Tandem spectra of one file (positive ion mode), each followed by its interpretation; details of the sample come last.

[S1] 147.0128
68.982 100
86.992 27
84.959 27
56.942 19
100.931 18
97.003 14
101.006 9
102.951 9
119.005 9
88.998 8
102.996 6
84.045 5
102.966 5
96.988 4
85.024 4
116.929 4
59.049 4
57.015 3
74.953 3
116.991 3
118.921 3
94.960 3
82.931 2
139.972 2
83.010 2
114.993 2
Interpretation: Reads as inorganic or metal-containing ion. (p = 0.80). tR 2.2 min.

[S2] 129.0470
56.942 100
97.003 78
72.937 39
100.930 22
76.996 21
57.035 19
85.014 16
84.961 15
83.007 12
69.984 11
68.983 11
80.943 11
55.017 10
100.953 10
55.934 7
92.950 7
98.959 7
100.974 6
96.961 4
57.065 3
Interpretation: No annotation. tR 2.4 min.

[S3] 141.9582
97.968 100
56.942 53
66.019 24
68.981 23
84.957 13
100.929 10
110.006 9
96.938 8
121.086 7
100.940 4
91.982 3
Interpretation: Reads as inorganic or metal-containing ion. (p = 0.80). tR 2.4 min.

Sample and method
Instrument: 6545 Q-TOF LC/MS
Run type: blank
Study: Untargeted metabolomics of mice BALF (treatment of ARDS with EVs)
